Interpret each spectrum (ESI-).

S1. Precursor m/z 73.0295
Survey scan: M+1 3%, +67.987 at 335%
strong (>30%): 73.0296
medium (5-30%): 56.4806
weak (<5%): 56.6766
Ion formula C3H5O2-; adduct and structure open. A better scan would help confirm this. It comes off at 16.5 min. Collision energy 77.

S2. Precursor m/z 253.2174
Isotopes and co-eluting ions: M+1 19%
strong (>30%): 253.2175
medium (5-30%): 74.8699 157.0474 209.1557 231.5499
Ion formula C16H29O2-; adduct and structure open. A better scan would help confirm this. It comes off at 16.5 min. Collision energy 77.

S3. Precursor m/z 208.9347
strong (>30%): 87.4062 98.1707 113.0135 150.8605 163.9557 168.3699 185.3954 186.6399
Tentative composition C5H3Cl2N2OS-. A better scan would help confirm this. Much of the strong signal is not assigned to this ion. It comes off at 16.5 min. Collision energy 77.

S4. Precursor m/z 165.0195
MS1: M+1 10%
strong (>30%): 121.0297 [C7H5O2- (loss of CO2)]
medium (5-30%): 56.4754 84.3936 94.9769
Likely formula C8H6O4 ([M-H]-, ion C8H5O4-). A better scan would help confirm this. Confidence 0.83. It comes off at 16.5 min. Collision energy 77.

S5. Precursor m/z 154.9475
strong (>30%): 76.9703 [CHO2S- (loss of CH2O2S)] 154.9478 [C2H3O4S2- precursor]
medium (5-30%): 82.6666 94.3658
Ion formula C2H3O4S2-; adduct and structure open. A better scan would help confirm this. Confidence 0.91. The spectrum may be mixed. It comes off at 16.5 min. Collision energy 77.

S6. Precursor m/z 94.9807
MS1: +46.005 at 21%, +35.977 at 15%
strong (>30%): 76.9702 [CHO2S- (loss of H2O)] 94.9809 [CH3O3S- precursor]
medium (5-30%): 45.5204 64.1188 65.7143
Ion formula CH3O3S-; adduct and structure open. A better scan would help confirm this. Confidence 0.98. It comes off at 16.5 min. Collision energy 77.
Candidates for CH4O3S [M-H]-, with the chance of each: Methanesulfonic acid, CS(=O)(=O)O 0.22; C=S(=O)(O)O 0.05; hydroxymethanesulfinic acid, O=S(O)CO 0.03; something else 0.70

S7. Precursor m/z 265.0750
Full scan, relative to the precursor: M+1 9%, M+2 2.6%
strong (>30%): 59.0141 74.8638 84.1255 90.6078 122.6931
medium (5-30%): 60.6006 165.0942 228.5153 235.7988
Ion formula C10H17O6S-; adduct and structure open. A better scan would help confirm this. Much of the strong signal is not assigned to this ion. It comes off at 16.5 min. Collision energy 77.

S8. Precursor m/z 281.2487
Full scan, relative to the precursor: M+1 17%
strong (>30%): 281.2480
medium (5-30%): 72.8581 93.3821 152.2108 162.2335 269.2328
Ion formula C18H33O2-; adduct and structure open. A better scan would help confirm this. It comes off at 16.5 min. Collision energy 77.

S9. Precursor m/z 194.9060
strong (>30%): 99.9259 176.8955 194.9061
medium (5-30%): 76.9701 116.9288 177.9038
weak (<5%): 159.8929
Likely inorganic or metal-containing ion. Confidence 0.80. It comes off at 16.6 min. Collision energy 77.

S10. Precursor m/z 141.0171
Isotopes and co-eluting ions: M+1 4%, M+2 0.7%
strong (>30%): 59.0139 [C2H3O2- (loss of C2H3NaO2)]
Tentative composition C4H6NaO4-. Another ion of the same compound would help confirm this. Confidence 0.88. It comes off at 16.6 min. Collision energy 77.

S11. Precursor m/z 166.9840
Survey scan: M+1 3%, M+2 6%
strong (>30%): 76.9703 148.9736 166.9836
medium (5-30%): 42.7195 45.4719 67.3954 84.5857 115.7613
Likely inorganic or metal-containing ion. Confidence 0.80. It comes off at 16.6 min. Collision energy 77.

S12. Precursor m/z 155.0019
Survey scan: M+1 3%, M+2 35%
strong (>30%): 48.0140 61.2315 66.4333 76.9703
Tentative composition C3H7O5S-. A better scan would help confirm this. It comes off at 16.6 min. Collision energy 77.

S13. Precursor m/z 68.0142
strong (>30%): 50.0037 [C3N- (loss of H2O)] 68.0143 [C3H2NO- precursor]
medium (5-30%): 41.6666 53.5043 53.5074 56.0756
Likely formula C3H3NO ([M-H]-, ion C3H2NO-). Confidence 0.92. It comes off at 16.6 min. Collision energy 77.

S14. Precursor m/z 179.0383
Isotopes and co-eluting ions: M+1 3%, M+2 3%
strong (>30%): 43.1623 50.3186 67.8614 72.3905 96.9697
Tentative composition C6H11O4S-. A better scan would help confirm this. Much of the strong signal is not assigned to this ion. It comes off at 16.6 min. Collision energy 77.

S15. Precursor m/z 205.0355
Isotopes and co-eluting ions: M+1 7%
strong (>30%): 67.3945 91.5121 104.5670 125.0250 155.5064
Ion formula C7H9O7-; adduct and structure open. A better scan would help confirm this. Much of the strong signal is not assigned to this ion. It comes off at 16.6 min. Collision energy 77.

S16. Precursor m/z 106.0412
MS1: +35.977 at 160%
strong (>30%): 41.0145 65.0147 [C3HN2- (loss of C2H3N)] 106.0411 [C5H4N3- precursor]
medium (5-30%): 88.8805
Likely formula C5H5N3 ([M-H]-, ion C5H4N3-). Confidence 0.90. It comes off at 16.6 min. Collision energy 77.

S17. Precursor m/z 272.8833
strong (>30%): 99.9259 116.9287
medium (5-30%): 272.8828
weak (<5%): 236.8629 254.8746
Likely inorganic or metal-containing ion. A better scan would help confirm this. Confidence 0.78. It comes off at 16.6 min. Collision energy 77.

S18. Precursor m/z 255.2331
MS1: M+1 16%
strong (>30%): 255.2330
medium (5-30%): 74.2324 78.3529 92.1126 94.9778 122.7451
Ion formula C16H31O2-; adduct and structure open. A better scan would help confirm this. It comes off at 16.6 min. Collision energy 77.

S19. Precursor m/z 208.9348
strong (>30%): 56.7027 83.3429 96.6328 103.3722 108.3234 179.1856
Tentative composition C5H3Cl2N2OS-. A better scan would help confirm this. Much of the strong signal is not assigned to this ion. It comes off at 16.6 min. Collision energy 77.

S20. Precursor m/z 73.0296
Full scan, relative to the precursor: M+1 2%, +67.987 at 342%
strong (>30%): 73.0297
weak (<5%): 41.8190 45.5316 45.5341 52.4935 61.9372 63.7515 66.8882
Ion formula C3H5O2-; adduct and structure open. A better scan would help confirm this. It comes off at 16.6 min. Collision energy 77.

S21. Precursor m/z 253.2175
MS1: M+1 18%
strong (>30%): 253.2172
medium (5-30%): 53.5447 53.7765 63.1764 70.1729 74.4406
Ion formula C16H29O2-; adduct and structure open. A better scan would help confirm this. It comes off at 16.6 min. Collision energy 77.

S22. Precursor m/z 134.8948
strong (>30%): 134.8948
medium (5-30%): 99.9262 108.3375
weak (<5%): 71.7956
Likely inorganic or metal-containing ion. A better scan would help confirm this. Confidence 0.78. It comes off at 16.6 min. Collision energy 77.

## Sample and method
Source: Escherichia coli
Instrument: Thermo Orbitrap Exploris 240
Time: 4 h
Dose: 4x MIC
Material: bacterial cell pellet
Strain: clinical isolate
Dataset: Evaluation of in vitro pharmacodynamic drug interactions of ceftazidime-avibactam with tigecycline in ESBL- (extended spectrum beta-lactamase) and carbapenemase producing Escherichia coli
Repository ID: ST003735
